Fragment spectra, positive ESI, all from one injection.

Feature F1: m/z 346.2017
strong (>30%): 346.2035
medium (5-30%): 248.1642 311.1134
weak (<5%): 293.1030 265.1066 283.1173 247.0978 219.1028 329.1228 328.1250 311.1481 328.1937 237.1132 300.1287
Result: Unassigned. RT = 3.6 min

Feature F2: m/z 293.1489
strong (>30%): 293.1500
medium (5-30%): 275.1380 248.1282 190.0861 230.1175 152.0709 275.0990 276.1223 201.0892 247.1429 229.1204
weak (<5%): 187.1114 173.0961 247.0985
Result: Low-mass fragments fit 152.0709 C8H10NO2+. RT = 3.5 min

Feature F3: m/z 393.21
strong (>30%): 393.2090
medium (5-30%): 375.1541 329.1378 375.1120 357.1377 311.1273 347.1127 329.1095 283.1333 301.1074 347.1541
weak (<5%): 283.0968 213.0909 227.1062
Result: Unassigned. RT = 3.5 min

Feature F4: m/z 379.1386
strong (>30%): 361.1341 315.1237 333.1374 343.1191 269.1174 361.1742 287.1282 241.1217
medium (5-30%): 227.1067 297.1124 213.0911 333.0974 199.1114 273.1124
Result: Not annotated. RT = 3.5 min

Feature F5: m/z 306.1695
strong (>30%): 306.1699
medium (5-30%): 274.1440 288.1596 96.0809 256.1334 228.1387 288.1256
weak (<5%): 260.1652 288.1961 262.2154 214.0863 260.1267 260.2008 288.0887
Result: Low-mass fragments fit 96.0809 C6H10N+. RT = 3.6 min

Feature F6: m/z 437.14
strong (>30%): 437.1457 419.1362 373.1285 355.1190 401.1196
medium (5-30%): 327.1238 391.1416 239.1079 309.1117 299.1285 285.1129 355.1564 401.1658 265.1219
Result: Reads as metal adduct ion. RT = 3.6 min

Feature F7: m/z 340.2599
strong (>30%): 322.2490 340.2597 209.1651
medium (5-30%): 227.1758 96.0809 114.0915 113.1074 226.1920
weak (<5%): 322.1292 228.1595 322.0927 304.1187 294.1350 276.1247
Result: Low-mass fragments fit 114.0915 C6H12NO+, 113.1074 C6H13N2+, 96.0809 C6H10N+. RT = 3.6 min

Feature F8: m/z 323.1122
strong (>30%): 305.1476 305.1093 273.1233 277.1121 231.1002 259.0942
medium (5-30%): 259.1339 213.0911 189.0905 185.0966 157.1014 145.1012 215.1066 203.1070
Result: No annotation. RT = 3.5 min

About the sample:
Source given for the study: environmental samples
Mass spectrometer: Q Exactive
Material: seawater dissolved organic matter
Latitude and longitude as deposited: 34.85 N, 121.51 W
Extract: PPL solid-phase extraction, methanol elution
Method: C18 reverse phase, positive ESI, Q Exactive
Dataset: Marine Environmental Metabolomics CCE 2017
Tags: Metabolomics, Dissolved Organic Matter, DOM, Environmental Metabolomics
